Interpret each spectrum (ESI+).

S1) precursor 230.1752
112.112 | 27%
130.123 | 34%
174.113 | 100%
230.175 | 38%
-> Precursor loses C4H8 to 174.113. [M+H]+ of C12H23NO3, probably Icaridin, CCC(C)OC(=O)N1CCCCC1CCO. Likely class: Piperidines. It comes off at 285 s.
Candidates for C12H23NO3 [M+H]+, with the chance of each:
0.81 Icaridin, CCC(C)OC(=O)N1CCCCC1CCO
0.19 other

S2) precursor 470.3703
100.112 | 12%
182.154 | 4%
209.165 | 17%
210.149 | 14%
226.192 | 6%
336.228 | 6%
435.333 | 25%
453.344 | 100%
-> Precursor loses NH3 to 453.344, H2O + NH3 to 435.333. Tentatively O=C1CCCCC(=O)NCCCCCCNC(=O)CCCCC(=O)NCCCCCCN1 (C24H44N4O4, [M+NH4]+). Likely class: Lactams. It comes off at 285 s.
Candidates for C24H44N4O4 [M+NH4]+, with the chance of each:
0.68 O=C1CCCCC(=O)NCCCCCCNC(=O)CCCCC(=O)NCCCCCCN1
0.32 other

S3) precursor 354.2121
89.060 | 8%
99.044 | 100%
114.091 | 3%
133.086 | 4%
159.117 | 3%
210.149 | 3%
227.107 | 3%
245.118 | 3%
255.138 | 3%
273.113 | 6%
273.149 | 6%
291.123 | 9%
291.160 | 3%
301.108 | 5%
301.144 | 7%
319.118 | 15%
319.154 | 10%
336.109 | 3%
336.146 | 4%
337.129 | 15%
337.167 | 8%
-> Fragments: 99.044 C5H7O2+, 89.060 C4H9O2+. [M+NH4]+ of C15H28O8; a weak lead is C=CC(=O)OCCOCCOCCOCCOCCOCCO or something close to it. It comes off at 288 s.
Candidates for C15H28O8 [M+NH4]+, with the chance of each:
0.23 C=CC(=O)OCCOCCOCCOCCOCCOCCO
0.77 other

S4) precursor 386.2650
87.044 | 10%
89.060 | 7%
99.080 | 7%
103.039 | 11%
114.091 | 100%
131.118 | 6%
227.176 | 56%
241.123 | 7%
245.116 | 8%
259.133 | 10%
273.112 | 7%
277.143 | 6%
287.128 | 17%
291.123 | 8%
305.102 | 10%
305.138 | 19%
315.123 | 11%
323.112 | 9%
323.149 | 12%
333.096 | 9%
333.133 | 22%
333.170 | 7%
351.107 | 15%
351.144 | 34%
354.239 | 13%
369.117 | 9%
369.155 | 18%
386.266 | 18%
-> Precursor loses CH4O to 354.239. C19H36N3O5+; most likely C19H35N3O5 as [M+H]+. No structure assigned. It comes off at 278 s.

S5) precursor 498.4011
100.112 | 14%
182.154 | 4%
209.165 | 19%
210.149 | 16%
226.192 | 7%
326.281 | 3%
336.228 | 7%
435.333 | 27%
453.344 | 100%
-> Precursor loses C2H7N to 453.344. Ion formula probably C25H56NO8+. The call may need more than this one scan. It comes off at 283 s.
Candidates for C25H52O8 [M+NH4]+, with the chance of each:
0.35 CCCCCCCCCCCOCCOCCOCCOCCOCCOCCOCCO
0.65 other

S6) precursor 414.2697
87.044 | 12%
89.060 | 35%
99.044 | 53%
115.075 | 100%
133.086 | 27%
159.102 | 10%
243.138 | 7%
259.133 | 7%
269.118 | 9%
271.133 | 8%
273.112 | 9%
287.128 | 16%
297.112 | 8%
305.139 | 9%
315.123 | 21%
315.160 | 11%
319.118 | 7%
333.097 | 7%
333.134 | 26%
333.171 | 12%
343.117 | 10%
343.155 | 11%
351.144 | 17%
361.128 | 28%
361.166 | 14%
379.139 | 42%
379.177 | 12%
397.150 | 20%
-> Fragment formulas: 115.075 C6H11O2+, 99.044 C5H7O2+, 89.060 C4H9O2+. C18H40NO9+; most likely C18H36O9 as [M+NH4]+. No structure assigned. It comes off at 279 s.

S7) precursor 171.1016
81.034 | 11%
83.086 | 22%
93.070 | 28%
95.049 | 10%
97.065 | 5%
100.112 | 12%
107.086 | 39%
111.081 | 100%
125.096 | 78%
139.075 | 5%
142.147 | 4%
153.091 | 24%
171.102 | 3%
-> Precursor loses H2O to 153.091, CH2O2 to 125.096, C2H4O2 to 111.081, CH2O2 + H2O to 107.086. C9H15O3+; most likely C9H14O3 as [M+H]+. No structure assigned. Likely class: Lactones. It comes off at 261 s.

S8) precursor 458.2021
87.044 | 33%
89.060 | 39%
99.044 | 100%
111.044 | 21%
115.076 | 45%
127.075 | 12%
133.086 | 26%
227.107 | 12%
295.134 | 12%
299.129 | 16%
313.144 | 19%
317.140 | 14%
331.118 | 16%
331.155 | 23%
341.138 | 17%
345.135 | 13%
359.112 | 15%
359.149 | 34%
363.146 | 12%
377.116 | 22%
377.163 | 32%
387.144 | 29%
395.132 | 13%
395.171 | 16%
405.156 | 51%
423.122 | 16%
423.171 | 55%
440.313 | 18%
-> Fragments: 405.156 C21H25O8+, 359.149 C20H23O6+, 115.076 C6H11O2+, 99.044 C5H7O2+, 89.060 C4H9O2+, 87.044 C4H7O2+. C21H32NO10+; most likely C21H28O10 as [M+NH4]+. No structure assigned. It comes off at 294 s.

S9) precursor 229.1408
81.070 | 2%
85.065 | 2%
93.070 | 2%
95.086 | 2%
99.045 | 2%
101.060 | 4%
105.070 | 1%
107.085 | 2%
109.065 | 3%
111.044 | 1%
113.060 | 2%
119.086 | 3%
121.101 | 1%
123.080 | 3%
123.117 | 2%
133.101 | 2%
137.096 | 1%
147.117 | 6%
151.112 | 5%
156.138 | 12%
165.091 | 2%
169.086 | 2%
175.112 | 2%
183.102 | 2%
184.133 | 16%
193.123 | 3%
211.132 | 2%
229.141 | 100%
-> The ion is C10H22NaO4+. This ion alone may not settle the call. It comes off at 287 s.

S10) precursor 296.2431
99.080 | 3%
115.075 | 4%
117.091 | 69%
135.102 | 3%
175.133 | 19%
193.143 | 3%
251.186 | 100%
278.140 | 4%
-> Precursor loses C2H7N to 251.186. Tentatively CCOCC(C)OCC(C)OCC(C)OCC(C)O (C14H30O5, [M+NH4]+). Likely class: Organooxygen compounds. It comes off at 281 s.
Candidates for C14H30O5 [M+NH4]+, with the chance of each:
0.62 CCOCC(C)OCC(C)OCC(C)OCC(C)O
0.06 2-[2-[2-(2-ethoxypropoxy)propoxy]propoxy]propan-1-ol, CCOC(C)COC(C)COC(C)COC(C)CO
0.32 other

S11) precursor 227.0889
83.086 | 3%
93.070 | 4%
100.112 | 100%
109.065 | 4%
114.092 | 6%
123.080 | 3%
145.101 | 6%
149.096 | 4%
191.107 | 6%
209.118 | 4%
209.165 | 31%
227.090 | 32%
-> The ion is C9H16NaO5+. This ion alone may not settle the call. Some main peaks are unassigned, so the spectrum may be mixed. It comes off at 265 s.

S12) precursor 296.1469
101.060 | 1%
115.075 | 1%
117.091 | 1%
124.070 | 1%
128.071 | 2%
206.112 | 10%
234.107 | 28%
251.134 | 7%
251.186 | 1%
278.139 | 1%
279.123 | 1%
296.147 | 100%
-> The ion is C13H23NNaO5+. This ion alone may not settle the call. It comes off at 292 s.

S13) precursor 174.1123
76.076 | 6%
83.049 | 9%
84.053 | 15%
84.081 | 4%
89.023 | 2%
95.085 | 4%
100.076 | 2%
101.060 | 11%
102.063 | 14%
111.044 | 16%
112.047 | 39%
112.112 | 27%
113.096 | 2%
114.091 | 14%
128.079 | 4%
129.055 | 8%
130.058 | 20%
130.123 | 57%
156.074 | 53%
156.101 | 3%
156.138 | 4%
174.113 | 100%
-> Precursor loses CO2 to 130.123, C2H7N to 129.055, C2H4O2 to 114.091, C3H9NO2 to 83.049. The ion is C8H16NO3+. A better scan would help confirm this. It comes off at 282 s.

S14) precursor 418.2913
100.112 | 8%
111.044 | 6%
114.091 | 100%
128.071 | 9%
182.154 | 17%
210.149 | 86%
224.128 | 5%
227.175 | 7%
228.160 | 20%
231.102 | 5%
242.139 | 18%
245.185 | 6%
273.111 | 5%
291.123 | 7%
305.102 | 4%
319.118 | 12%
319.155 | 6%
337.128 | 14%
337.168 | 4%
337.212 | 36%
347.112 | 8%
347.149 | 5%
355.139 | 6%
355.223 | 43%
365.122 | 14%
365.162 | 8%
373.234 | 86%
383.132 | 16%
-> Precursor loses C2H7N to 373.234. Small ions: 128.071 C6H10NO2+, 114.091 C6H12NO+, 111.044 C6H7O2+, 100.112 C6H14N+. Tentative formulas, best first: C20H40N3O6+ (72% of fragment height). It comes off at 273 s.

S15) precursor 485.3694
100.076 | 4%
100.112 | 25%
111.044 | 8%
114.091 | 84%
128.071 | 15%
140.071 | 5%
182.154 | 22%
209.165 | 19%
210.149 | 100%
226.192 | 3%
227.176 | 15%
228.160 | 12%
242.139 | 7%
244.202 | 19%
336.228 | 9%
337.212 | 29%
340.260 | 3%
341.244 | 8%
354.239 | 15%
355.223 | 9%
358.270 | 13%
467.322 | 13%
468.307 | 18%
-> C25H49N4O5+; most likely C25H48N4O5 as [M+H]+. No structure assigned. Likely class: Carboxylic acids and derivatives. A better scan would help confirm this. It comes off at 274 s.

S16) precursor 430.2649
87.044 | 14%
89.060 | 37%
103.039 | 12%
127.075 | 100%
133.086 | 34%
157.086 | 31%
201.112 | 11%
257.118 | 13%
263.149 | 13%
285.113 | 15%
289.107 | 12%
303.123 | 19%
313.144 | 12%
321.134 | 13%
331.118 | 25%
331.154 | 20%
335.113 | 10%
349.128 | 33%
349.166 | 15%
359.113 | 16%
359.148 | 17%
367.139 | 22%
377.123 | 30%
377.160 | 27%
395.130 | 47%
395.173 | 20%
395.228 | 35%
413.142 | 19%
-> Precursor loses H2O + NH3 to 395.228. The ion is C18H40NO10+. A better scan would help confirm this. Some main peaks are unassigned, so the spectrum may be mixed. It comes off at 275 s.

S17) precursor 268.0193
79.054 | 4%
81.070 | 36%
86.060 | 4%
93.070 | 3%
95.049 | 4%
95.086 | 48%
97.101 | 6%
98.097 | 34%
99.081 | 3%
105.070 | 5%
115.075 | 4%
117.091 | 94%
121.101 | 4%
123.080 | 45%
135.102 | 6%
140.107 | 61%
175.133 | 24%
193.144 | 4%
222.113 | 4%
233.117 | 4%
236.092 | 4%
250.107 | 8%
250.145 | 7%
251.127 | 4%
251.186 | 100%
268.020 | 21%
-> Unassigned. It comes off at 279 s.

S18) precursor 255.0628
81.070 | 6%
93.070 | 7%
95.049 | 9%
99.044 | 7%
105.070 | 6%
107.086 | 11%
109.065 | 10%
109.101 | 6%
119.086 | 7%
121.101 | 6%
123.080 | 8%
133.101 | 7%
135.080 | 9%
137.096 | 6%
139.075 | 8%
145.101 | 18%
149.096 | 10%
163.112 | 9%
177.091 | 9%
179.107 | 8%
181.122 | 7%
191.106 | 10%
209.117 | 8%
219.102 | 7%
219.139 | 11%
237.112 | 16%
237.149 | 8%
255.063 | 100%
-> Small ions: 119.086 C9H11+, 109.065 C7H9O+, 105.070 C8H9+, 99.044 C5H7O2+, 95.049 C6H7O+, 93.070 C7H9+, 81.070 C6H9+. It comes off at 285 s.

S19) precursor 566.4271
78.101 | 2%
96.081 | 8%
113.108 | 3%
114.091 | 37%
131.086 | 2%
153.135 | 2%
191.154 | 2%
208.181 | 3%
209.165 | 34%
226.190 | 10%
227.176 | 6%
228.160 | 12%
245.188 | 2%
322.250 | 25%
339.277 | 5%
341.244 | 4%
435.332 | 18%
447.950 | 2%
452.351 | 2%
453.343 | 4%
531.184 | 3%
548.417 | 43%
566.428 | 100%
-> Precursor loses H2O to 548.417. Tentatively O=C1CCCCCNC(=O)CCCCCNC(=O)CCCCCNC(=O)CCCCCNC(=O)CCCCCN1 (C30H55N5O5, [M+H]+). It comes off at 293 s.
Candidates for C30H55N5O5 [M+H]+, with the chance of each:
0.58 O=C1CCCCCNC(=O)CCCCCNC(=O)CCCCCNC(=O)CCCCCNC(=O)CCCCCN1
0.42 other

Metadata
Source given for the study: environmental samples
Instrument: Q Exactive
This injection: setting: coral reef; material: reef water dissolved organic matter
Dataset: Moorea2021 Diel PearlJam Recharge
Accession: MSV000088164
